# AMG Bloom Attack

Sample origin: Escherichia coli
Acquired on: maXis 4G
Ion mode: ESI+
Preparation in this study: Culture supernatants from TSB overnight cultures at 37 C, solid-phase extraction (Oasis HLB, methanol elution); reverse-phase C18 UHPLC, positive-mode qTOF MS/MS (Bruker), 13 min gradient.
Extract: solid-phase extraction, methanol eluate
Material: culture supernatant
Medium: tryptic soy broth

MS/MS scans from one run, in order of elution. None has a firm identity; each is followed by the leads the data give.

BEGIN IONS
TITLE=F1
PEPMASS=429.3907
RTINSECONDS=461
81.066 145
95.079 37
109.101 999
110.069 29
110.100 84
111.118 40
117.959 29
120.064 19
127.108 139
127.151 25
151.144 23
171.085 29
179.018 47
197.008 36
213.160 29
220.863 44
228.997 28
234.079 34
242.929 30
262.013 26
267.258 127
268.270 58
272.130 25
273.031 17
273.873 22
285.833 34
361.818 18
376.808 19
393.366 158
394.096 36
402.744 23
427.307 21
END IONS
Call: Tentative composition C26H53O4+. This ion alone may not settle the call.
Peak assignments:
109.101 C8H13+

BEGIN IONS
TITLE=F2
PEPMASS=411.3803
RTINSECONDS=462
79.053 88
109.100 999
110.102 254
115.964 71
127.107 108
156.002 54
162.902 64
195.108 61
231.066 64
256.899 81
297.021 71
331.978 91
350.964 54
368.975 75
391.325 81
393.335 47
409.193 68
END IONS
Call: Ion formula C26H51O3+; adduct and structure open. This scan alone may not settle the call.
Peak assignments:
79.053 C6H7+
109.100 C8H13+

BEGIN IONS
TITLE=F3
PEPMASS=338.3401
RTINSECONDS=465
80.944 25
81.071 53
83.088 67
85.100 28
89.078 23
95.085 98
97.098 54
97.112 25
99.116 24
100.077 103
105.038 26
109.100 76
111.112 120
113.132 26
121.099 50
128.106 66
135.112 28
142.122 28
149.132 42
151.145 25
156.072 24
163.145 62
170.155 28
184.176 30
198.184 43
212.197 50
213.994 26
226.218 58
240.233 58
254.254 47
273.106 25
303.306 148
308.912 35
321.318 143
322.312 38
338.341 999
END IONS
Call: Probably FA 22:1 amide, C22H43NO, as [M+H]+.
Peak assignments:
81.071 C6H9+
85.100 C6H13+
95.085 C7H11+
99.116 C7H15+
100.077 C5H10NO+
109.100 C8H13+
113.132 C8H17+
121.099 C9H13+
128.106 C7H14NO+
142.122 C8H16NO+
149.132 C11H17+
170.155 C10H20NO+
198.184 C12H24NO+
226.218 C14H28NO+
240.233 C15H30NO+
303.306 C22H39+
321.318 C22H41O+
322.312 C21H40NO+
338.341 C22H44NO+ precursor

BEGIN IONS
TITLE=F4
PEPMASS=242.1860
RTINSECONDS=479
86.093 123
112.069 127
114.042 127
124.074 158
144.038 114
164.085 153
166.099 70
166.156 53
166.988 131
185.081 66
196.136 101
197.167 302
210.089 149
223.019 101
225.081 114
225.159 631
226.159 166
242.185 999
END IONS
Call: Tentative composition C12H24N3O2+. This scan alone may not settle the call.

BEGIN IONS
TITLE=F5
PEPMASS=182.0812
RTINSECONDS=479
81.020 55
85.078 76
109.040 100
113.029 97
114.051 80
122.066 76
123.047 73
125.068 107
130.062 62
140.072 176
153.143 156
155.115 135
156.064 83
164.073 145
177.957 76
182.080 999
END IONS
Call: Tentative composition C9H12NO3+. This scan alone may not settle the call.

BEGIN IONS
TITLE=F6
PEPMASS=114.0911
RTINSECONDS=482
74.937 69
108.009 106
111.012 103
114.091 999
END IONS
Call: Ion formula C6H12NO+; adduct and structure open. This scan alone may not settle the call.

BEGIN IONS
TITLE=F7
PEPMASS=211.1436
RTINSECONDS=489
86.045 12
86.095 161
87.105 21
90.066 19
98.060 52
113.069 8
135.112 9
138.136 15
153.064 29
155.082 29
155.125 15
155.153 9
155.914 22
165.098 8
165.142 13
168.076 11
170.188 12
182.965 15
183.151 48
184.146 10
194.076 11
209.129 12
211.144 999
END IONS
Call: Tentative composition C11H19N2O2+.
Chance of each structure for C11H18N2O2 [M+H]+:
Cyclo(proline-leucine), CC(C)CC1NC(=O)C2CCCN2C1=O 0.07
CCCCC1NC(=O)C2CCCN2C1=O 0.04
something else 0.89
Peak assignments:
86.095 C5H12N+
98.060 C5H8NO+
113.069 C5H9N2O+
135.112 C5H15N2O2+
153.064 C7H9N2O2+
155.082 C7H11N2O2+
155.153 C9H19N2+
211.144 C11H19N2O2+ precursor

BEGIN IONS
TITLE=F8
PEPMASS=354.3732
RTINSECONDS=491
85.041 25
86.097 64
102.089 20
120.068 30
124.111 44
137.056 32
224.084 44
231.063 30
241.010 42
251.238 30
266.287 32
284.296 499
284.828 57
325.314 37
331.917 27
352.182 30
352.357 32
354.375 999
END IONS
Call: Tentatively N-undecyldodecanamide, CCCCCCCCCCCNC(=O)CCCCCCCCCCC or a related isomer (C23H47NO, [M+H]+).
Peak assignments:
86.097 C5H12N+
102.089 C5H12NO+
124.111 C8H14N+
284.296 C18H38NO+
354.375 C23H48NO+ precursor

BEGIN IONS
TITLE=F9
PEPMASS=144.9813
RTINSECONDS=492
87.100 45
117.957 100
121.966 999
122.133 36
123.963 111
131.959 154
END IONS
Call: Reads as inorganic or metal-containing ion.

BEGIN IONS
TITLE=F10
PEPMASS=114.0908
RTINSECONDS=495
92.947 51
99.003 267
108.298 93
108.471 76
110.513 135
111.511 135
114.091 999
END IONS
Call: Ion formula C6H12NO+; adduct and structure open. This scan alone may not settle the call.

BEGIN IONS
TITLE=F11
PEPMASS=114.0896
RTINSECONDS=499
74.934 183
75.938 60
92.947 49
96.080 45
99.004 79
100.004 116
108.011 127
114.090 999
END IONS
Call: Precursor loses H2O to 96.080.

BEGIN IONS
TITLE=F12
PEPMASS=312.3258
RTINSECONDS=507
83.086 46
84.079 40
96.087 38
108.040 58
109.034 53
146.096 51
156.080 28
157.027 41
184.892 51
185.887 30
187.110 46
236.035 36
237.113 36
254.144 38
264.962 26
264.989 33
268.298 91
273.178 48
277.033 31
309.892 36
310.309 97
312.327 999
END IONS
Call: Tentative composition C20H42NO+. This scan alone may not settle the call.

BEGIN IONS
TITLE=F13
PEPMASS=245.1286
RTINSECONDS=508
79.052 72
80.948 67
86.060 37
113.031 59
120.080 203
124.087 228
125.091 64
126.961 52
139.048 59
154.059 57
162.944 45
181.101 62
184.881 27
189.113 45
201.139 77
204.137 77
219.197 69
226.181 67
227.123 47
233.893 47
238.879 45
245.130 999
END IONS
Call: Tentative composition C14H17N2O2+.

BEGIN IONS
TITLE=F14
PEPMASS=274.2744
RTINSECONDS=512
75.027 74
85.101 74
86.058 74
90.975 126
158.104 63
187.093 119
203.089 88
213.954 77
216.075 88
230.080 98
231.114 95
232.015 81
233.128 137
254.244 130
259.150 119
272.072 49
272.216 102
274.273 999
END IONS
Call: Tentative composition C16H36NO2+. This scan alone may not settle the call.

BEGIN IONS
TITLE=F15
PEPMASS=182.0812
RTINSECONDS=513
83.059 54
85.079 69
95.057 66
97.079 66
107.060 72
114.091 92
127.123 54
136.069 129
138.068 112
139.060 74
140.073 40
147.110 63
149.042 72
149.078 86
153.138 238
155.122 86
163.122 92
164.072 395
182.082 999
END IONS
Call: Tentative composition C9H12NO3+.

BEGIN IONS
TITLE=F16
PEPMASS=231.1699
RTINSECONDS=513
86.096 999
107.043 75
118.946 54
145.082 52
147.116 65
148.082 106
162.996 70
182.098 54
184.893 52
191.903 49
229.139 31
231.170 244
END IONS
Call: C11H23N2O3+; most likely C11H22N2O3 as [M+H]+. No structure assigned. Likely class: Carboxylic acids and derivatives. This scan alone may not settle the call.
Peak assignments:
86.096 C5H12N+
231.170 C11H23N2O3+ precursor
